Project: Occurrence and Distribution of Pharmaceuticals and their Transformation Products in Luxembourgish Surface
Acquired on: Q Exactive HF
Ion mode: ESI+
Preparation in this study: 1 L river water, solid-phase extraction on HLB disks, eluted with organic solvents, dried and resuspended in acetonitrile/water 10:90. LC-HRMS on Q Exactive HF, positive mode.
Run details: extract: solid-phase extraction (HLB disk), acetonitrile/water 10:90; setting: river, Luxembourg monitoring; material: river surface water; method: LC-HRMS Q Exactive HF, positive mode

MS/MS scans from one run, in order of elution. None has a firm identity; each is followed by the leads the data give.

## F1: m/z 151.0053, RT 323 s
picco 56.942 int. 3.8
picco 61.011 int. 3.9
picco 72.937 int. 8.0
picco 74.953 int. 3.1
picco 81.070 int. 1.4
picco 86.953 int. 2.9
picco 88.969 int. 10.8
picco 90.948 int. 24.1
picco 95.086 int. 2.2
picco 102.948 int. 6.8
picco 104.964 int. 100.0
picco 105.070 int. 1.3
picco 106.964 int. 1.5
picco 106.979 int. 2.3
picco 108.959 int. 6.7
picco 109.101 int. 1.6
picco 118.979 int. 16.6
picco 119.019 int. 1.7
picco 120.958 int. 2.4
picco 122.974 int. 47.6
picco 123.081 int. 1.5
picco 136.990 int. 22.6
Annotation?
Likely inorganic or metal-containing ion.

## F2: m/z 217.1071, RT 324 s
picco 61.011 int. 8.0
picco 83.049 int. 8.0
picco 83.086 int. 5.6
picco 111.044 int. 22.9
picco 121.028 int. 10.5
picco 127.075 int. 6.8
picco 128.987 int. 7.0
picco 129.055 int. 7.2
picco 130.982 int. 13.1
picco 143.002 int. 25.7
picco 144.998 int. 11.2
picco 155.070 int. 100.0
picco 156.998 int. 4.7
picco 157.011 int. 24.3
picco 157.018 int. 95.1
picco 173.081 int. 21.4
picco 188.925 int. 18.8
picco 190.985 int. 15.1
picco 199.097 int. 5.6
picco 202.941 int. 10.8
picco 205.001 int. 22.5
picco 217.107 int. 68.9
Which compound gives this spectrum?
Ion formula C10H17O5+; adduct and structure open. This scan alone may not settle the call.

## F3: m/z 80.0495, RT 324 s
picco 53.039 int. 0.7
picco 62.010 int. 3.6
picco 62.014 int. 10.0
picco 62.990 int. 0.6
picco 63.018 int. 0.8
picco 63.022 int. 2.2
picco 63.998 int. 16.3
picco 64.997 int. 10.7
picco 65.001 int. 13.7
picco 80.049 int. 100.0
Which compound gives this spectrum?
Tentative composition C5H6N+.

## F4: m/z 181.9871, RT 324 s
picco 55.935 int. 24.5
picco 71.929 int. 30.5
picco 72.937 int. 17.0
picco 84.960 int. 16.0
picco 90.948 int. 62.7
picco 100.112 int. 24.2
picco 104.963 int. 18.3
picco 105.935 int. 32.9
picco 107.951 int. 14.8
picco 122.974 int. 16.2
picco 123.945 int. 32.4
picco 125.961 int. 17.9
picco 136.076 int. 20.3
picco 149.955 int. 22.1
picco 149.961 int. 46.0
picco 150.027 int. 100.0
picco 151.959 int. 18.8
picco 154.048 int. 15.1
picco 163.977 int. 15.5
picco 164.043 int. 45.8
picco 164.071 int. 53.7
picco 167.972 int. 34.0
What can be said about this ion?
Likely inorganic or metal-containing ion.

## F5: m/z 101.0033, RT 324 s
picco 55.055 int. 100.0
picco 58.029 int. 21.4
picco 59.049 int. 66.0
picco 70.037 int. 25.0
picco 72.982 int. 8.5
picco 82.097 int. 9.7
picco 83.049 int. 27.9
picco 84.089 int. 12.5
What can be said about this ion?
Ion formula C2H6NaOS+; adduct and structure open. This ion alone may not settle the call.

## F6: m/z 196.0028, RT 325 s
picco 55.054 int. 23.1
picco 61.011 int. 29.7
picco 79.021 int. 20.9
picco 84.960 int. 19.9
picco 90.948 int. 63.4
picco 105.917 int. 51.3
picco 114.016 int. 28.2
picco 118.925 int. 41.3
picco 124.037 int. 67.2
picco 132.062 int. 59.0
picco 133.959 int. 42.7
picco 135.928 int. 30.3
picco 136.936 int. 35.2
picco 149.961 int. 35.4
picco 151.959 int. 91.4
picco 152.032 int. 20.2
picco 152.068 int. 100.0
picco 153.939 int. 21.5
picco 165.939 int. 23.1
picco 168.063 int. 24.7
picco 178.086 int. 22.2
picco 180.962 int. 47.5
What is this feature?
Likely inorganic or metal-containing ion.

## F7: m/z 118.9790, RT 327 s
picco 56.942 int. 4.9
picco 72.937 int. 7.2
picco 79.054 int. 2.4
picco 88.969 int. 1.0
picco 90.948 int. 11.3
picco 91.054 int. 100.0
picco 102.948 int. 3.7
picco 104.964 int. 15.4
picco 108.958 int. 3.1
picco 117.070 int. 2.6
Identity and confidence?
Mass differences fit C2H4 to 90.948.

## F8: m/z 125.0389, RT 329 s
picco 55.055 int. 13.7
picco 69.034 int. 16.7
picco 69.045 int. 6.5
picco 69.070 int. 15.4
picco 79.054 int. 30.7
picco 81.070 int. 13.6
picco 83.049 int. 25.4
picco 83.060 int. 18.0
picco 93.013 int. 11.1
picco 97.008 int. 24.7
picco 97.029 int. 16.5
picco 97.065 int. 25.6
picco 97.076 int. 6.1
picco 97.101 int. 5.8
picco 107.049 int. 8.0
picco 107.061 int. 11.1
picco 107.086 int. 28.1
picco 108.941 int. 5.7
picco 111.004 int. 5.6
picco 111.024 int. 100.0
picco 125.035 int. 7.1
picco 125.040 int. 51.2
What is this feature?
Mass differences fit C2H4 to 97.008, CH4O to 93.013.

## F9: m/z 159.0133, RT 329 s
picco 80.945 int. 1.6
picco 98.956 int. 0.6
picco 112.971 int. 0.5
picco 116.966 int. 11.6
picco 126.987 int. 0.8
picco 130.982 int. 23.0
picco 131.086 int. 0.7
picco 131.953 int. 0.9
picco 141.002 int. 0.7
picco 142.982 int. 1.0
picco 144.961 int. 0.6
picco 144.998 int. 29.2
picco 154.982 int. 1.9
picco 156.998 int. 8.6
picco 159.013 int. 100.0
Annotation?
Likely inorganic or metal-containing ion. This scan alone may not settle the call.

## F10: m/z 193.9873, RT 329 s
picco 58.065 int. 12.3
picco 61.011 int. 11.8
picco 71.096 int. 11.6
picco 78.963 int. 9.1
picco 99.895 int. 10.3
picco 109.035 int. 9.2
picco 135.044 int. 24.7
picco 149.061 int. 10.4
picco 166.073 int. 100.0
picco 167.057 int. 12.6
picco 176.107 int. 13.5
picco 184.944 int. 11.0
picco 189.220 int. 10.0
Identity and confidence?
Not annotated.

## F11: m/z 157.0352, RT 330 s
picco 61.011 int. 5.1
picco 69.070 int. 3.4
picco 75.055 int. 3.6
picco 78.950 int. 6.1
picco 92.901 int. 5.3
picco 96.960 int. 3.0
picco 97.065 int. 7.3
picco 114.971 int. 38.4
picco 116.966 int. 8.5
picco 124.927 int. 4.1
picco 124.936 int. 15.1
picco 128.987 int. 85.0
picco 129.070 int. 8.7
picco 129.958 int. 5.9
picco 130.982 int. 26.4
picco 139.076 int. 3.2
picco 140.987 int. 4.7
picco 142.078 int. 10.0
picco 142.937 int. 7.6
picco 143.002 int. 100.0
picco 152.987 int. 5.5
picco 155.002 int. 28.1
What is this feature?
Tentative composition C4H13O2S2+. This ion alone may not settle the call.

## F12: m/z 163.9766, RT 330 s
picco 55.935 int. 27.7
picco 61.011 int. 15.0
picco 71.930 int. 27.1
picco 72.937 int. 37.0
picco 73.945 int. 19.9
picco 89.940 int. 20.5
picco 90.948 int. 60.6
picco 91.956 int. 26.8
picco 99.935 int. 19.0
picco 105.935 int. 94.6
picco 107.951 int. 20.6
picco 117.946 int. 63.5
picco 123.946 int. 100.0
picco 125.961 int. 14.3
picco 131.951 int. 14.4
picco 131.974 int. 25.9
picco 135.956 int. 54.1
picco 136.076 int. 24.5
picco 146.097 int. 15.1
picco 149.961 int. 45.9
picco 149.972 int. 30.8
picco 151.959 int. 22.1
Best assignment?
Likely inorganic or metal-containing ion.

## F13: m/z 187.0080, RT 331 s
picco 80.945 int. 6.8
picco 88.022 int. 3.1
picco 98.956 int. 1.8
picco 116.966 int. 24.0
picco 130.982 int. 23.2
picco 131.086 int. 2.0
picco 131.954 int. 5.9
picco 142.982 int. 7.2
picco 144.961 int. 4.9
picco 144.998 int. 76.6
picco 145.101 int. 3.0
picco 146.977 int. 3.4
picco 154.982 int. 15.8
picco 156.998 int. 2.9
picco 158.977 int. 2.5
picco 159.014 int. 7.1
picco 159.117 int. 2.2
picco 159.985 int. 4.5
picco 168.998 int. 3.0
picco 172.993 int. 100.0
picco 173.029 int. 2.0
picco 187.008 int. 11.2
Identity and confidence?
Mass differences fit CH4O to 154.982, C2H2O to 144.998.

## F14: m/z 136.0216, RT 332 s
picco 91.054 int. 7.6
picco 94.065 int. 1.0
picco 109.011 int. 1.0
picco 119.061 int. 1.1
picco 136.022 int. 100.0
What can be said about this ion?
Tentative composition C7H6NS+.

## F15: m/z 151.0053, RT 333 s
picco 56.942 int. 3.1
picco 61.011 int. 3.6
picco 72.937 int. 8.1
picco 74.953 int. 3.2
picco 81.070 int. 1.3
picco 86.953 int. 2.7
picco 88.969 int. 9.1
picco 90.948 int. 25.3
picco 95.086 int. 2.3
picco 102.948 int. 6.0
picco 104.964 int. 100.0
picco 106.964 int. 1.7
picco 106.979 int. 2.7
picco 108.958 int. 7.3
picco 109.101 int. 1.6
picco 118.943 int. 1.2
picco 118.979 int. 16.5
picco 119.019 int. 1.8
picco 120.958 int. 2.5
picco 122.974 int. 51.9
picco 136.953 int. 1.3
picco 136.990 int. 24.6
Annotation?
Likely inorganic or metal-containing ion.

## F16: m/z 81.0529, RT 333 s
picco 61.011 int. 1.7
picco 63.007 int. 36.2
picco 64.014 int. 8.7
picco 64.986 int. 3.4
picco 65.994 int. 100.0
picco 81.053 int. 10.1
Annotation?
Tentative composition C5H6N+. What was isolated is the M+1 isotope of that ion.

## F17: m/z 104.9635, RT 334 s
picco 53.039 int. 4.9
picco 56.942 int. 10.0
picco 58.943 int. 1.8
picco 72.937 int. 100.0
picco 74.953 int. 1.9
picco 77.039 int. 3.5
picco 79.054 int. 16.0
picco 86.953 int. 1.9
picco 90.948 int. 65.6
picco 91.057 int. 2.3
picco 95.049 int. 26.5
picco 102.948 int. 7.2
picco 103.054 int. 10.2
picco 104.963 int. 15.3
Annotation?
Reads as iron adduct ion (FeCH5O2+).

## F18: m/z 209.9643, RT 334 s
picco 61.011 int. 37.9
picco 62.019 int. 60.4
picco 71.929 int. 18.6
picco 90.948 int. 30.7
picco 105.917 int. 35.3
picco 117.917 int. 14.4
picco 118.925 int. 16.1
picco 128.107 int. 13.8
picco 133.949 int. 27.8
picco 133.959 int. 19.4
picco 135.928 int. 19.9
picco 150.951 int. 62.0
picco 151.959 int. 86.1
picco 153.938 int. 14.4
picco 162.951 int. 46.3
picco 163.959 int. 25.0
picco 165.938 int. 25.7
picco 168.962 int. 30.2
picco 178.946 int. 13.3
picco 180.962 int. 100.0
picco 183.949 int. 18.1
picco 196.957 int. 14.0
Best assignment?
Likely inorganic or metal-containing ion.

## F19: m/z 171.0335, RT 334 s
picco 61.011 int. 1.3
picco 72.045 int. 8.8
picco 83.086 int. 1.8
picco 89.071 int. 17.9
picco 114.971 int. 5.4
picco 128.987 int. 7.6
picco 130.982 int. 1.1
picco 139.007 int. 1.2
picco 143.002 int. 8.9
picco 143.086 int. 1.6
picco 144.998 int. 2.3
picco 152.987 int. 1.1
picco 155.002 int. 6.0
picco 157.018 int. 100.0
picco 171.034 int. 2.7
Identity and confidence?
Reads as calcium adduct ion (CaC7H10NNa+).

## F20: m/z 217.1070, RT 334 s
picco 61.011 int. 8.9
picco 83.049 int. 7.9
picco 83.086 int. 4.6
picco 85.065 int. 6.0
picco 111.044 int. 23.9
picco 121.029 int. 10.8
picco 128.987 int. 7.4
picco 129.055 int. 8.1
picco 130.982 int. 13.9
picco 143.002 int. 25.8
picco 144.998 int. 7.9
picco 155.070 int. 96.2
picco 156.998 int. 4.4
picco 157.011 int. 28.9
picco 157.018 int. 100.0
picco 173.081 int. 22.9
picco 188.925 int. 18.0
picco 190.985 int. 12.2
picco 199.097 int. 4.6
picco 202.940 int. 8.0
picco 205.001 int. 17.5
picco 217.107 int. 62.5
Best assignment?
Ion formula C10H17O5+; adduct and structure open. This scan alone may not settle the call.

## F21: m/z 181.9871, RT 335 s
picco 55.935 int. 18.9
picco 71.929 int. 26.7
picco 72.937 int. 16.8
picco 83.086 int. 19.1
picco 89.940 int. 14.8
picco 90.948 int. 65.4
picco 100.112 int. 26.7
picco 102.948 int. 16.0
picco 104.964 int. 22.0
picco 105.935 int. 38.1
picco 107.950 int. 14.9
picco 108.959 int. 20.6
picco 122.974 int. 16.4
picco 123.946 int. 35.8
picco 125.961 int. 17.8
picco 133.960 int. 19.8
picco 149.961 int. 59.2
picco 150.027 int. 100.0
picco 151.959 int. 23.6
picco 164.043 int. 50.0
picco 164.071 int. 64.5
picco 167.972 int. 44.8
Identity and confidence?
Likely inorganic or metal-containing ion.

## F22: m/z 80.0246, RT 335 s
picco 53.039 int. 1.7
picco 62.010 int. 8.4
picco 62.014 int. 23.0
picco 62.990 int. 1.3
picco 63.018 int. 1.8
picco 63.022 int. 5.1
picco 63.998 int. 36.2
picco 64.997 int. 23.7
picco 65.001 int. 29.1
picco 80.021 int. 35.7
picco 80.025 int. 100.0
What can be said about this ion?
Ion formula C2H7OS+; adduct and structure open. What was isolated is the M+1 isotope of that ion.
